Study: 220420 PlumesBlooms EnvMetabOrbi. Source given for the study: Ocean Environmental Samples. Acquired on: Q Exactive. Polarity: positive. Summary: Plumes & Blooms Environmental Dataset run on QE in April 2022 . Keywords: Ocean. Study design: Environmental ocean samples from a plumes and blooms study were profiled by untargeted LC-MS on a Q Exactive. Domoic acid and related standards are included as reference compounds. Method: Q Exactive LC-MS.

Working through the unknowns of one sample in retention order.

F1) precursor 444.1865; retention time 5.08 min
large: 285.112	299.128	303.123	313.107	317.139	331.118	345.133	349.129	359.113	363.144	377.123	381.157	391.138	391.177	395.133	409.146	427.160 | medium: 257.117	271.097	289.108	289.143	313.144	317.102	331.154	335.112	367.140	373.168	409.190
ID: Composition C20H30NO10+; not identified further. (p = 1.00).
Assigned peaks: 427.160 C20H27O10+ (NH3 lost); 395.133 C19H23O9+ (CH7NO lost); 391.138 C20H23O8+ (2 H2O + NH3 lost); 377.123 C19H21O8+ (CH9NO2 lost); 367.140 C18H23O8+ (C2H7NO2 lost); 363.144 C19H23O7+ (CH7NO3 lost); 359.113 C19H19O7+ (CH11NO3 lost); 349.129 C18H21O7+ (C2H9NO3 lost); 345.133 C19H21O6+ (CH9NO4 lost); 335.112 C17H19O7+; 331.154 C19H23O5+; 331.118 C18H19O6+; 317.139 C18H21O5+; 317.102 C17H17O6+; 313.144 C19H21O4+; 313.107 C18H17O5+; 303.123 C17H19O5+; 299.128 C18H19O4+; 289.143 C17H21O4+; 285.112 C17H17O4+

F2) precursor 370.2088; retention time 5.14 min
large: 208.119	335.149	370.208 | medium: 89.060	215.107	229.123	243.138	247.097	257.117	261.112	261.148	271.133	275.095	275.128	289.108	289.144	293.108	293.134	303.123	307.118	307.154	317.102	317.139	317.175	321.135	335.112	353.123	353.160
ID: By mass alone: 89.060 C4H9O2+.

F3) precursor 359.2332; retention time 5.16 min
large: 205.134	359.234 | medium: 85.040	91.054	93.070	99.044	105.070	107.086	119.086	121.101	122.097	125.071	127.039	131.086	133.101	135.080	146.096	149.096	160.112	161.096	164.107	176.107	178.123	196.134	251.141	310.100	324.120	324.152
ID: Ion C21H31N2O3+, likely [M+H]+ of C21H30N2O3; structure open. (p = 0.80).
Assigned peaks: 359.234 C21H31N2O3+ (precursor); 205.134 C12H17N2O+; 196.134 C11H18NO2+; 178.123 C11H16NO+; 176.107 C11H14NO+; 164.107 C10H14NO+; 161.096 C11H13O+; 160.112 C11H14N+; 149.096 C10H13O+; 146.096 C10H12N+; 135.080 C9H11O+; 133.101 C10H13+; 131.086 C10H11+; 127.039 C6H7O3+; 125.071 C6H9N2O+; 122.097 C8H12N+; 121.101 C9H13+; 119.086 C9H11+; 107.086 C8H11+; 105.070 C8H9+; 99.044 C5H7O2+; 93.070 C7H9+; 91.054 C7H7+; 85.040 C3H5N2O+

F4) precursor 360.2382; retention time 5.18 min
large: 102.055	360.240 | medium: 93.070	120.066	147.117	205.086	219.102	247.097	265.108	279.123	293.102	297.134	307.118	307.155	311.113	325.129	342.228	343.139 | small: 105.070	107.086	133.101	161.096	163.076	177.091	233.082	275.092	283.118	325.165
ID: Ion C18H34NO6+, likely [M+H]+ of C18H33NO6; structure open.

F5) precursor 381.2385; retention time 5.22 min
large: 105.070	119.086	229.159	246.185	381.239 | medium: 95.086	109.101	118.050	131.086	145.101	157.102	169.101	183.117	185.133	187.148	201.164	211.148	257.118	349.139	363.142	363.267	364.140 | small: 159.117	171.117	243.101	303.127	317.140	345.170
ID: Ranked ion formulas (unconfirmed): C20H33N2O5+, score 0.52. If right, neutral C20H32N2O5, [M+H]+. If C20H33N2O5+: fragments: 246.185 C16H24NO+, 229.159 C16H21O+, 201.164 C15H21+, 187.148 C14H19+, 185.133 C14H17+, 183.117 C14H15+, 171.117 C13H15+, 169.101 C13H13+, 159.117 C12H15+, 157.102 C12H13+, 145.101 C11H13+, 131.086 C10H11+, 119.086 C9H11+, 118.050 C4H8NO3+, 109.101 C8H13+, 105.070 C8H9+, 95.086 C7H11+.

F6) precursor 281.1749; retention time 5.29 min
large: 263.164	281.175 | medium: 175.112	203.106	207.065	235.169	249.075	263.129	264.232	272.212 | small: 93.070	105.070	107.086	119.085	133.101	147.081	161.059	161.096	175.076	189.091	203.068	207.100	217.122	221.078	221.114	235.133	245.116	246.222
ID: Composition C16H25O4+; not identified further.

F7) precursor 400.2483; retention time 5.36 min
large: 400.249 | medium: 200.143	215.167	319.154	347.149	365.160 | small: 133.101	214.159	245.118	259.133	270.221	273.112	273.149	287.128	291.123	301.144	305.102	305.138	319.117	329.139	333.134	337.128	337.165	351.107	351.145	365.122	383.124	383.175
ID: Ion formula probably C24H34NO4+.

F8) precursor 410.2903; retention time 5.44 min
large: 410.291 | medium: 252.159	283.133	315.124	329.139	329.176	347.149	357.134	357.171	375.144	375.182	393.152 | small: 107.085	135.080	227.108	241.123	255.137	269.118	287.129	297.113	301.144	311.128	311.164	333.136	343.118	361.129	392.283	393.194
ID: By mass alone: 135.080 C9H11O+, 107.085 C8H11+.

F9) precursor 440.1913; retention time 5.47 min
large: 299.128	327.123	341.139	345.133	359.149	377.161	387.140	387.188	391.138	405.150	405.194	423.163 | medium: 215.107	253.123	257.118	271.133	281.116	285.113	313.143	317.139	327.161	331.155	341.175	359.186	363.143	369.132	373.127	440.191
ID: Composition C21H30NO9+; not identified further. (p = 1.00).
Assigned peaks: 440.191 C21H30NO9+ (precursor); 387.188 C18H29NO8+•; 377.161 C20H25O7+ (CH5NO2 lost); 363.143 C19H23O7+ (C2H7NO2 lost); 359.149 C20H23O6+ (CH7NO3 lost); 345.133 C19H21O6+ (C2H9NO3 lost); 341.139 C20H21O5+ (CH9NO4 lost); 331.155 C19H23O5+; 327.123 C19H19O5+; 317.139 C18H21O5+; 313.143 C19H21O4+; 299.128 C18H19O4+; 271.133 C17H19O3+; 257.118 C16H17O3+; 215.107 C14H15O2+

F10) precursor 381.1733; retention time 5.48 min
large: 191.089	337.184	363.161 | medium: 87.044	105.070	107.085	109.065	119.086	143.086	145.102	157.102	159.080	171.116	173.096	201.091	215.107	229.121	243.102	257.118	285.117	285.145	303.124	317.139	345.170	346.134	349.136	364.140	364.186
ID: Ion formula probably C20H29O5S+. (p = 0.54).
Assigned peaks: 345.170 C20H25O5+ (H4S lost); 337.184 C19H29O3S+ (CO2 lost); 317.139 C18H21O5+ (C2H8S lost); 303.124 C17H19O5+ (C3H10S lost); 285.117 C14H21O4S+ (C6H8O lost); 257.118 C16H17O3+; 243.102 C15H15O3+; 215.107 C14H15O2+; 201.091 C13H13O2+; 191.089 C12H15S+; 173.096 C12H13O+; 171.116 C13H15+; 159.080 C11H11O+; 157.102 C12H13+; 145.102 C11H13+; 143.086 C11H11+; 119.086 C9H11+; 109.065 C7H9O+; 107.085 C8H11+; 105.070 C8H9+; 87.044 C4H7O2+

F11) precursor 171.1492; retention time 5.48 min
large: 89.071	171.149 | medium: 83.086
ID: Ion C9H19N2O+, likely [M+H]+ of C9H18N2O; structure open. (p = 0.93).
Assigned peaks: 171.149 C9H19N2O+ (precursor); 89.071 C3H9N2O+ (C6H10 lost); 83.086 C6H11+ (C3H8N2O lost)
Ranked candidates for C9H18N2O [M+H]+: 2-amino-N-cyclohexylpropanamide, CC(N)C(=O)NC1CCCCC1, p=0.08; 2-(methylamino)-N-(1-methylcyclopentyl)acetamide, CNCC(=O)NC1(C)CCCC1, p=0.04; 1-Cyclohexyl-3-ethylurea, CCNC(=O)NC1CCCCC1, p=0.04; none of these, p=0.84

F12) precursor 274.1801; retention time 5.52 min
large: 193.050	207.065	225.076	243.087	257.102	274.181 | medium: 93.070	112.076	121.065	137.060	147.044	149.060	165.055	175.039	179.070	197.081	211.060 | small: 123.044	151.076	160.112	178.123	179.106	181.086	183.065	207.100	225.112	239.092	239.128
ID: Ion formula probably C17H24NO2+. This scan alone may not settle the call. Some main peaks are unassigned, so the spectrum may be mixed.

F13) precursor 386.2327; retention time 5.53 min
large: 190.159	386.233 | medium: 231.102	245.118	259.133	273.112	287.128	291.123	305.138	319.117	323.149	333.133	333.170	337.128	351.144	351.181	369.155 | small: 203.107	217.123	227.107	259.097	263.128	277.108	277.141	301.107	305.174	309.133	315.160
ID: Not annotated.

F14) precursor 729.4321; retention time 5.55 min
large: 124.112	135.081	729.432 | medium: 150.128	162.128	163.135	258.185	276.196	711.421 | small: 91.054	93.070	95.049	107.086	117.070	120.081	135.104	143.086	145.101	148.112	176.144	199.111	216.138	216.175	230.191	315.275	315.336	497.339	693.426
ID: Ion formula probably C40H61N2O10+. (p = 0.56).
Assigned peaks: 729.432 C40H61N2O10+ (precursor); 711.421 C40H59N2O9+ (H2O lost); 276.196 C17H26NO2+; 258.185 C17H24NO+; 230.191 C16H24N+; 216.175 C15H22N+; 176.144 C12H18N+; 163.135 C11H17N+•; 162.128 C11H16N+; 150.128 C10H16N+; 148.112 C10H14N+; 145.101 C11H13+; 135.081 C9H11O+; 124.112 C8H14N+; 107.086 C8H11+; 95.049 C6H7O+

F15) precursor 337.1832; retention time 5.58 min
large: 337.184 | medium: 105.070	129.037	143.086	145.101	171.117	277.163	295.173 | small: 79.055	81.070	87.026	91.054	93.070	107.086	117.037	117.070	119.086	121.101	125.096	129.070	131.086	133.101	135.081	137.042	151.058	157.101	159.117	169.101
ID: Ion formula probably C19H29O3S+. (p = 0.82).
Assigned peaks: 337.184 C19H29O3S+ (precursor); 295.173 C17H27O2S+ (C2H2O lost); 277.163 C17H25OS+ (C2H4O2 lost); 171.117 C13H15+; 169.101 C13H13+; 159.117 C12H15+; 157.101 C12H13+; 151.058 C9H11S+; 145.101 C11H13+; 143.086 C11H11+; 137.042 C8H9S+; 135.081 C9H11O+; 133.101 C10H13+; 131.086 C10H11+; 129.070 C10H9+; 129.037 C6H9OS+; 125.096 C8H13O+; 121.101 C9H13+; 119.086 C9H11+; 117.070 C9H9+; 117.037 C5H9OS+; 107.086 C8H11+; 105.070 C8H9+; 93.070 C7H9+; 91.054 C7H7+; 87.026 C4H7S+; 81.070 C6H9+; 79.055 C6H7+

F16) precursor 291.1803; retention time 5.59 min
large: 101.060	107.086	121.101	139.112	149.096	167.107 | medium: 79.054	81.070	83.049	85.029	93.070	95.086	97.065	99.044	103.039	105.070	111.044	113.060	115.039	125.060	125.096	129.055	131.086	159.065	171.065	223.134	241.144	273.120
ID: Ion C14H27O6+, likely [M+H]+ of C14H26O6; structure open. (p = 0.88).
Assigned peaks: 241.144 C13H21O4+ (CH6O2 lost); 223.134 C13H19O3+ (CH8O3 lost); 159.065 C7H11O4+; 149.096 C10H13O+; 139.112 C9H15O+; 131.086 C10H11+; 129.055 C6H9O3+; 125.096 C8H13O+; 125.060 C7H9O2+; 121.101 C9H13+; 115.039 C5H7O3+; 113.060 C6H9O2+; 111.044 C6H7O2+; 107.086 C8H11+; 105.070 C8H9+; 103.039 C4H7O3+; 101.060 C5H9O2+; 99.044 C5H7O2+; 97.065 C6H9O+; 95.086 C7H11+; 93.070 C7H9+; 85.029 C4H5O2+; 83.049 C5H7O+; 81.070 C6H9+; 79.054 C6H7+

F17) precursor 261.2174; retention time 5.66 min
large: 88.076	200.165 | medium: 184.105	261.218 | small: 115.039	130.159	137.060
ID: Ion formula probably C13H29N2O3+. (p = 0.54).
Assigned peaks: 261.218 C13H29N2O3+ (precursor); 200.165 C11H22NO2+ (C2H7NO lost); 88.076 C4H10NO+

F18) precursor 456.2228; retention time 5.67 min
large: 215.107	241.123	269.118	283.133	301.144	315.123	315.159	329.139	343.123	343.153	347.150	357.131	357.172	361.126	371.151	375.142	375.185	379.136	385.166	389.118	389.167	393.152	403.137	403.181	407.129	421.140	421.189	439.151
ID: Composition C22H34NO9+; not identified further. This scan alone may not settle the call.

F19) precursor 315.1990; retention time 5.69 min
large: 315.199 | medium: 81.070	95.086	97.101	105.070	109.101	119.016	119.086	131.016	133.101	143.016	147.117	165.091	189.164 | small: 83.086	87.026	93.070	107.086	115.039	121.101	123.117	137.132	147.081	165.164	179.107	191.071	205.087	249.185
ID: Ranked ion formulas (unconfirmed): C17H31O3S+, score 0.59. If C17H31O3S+: fragment formulas: 249.185 C16H25O2+, 189.164 C14H21+, 179.107 C11H15O2+, 165.164 C12H21+, 165.091 C10H13O2+, 147.117 C11H15+, 147.081 C10H11O+, 143.016 C6H7O2S+, 137.132 C10H17+, 133.101 C10H13+, 131.016 C5H7O2S+, 123.117 C9H15+, 121.101 C9H13+, 119.086 C9H11+, 119.016 C4H7O2S+, 115.039 C5H7O3+, 109.101 C8H13+, 107.086 C8H11+, 105.070 C8H9+, 97.101 C7H13+, 95.086 C7H11+, 93.070 C7H9+, 87.026 C4H7S+, 83.086 C6H11+, 81.070 C6H9+.
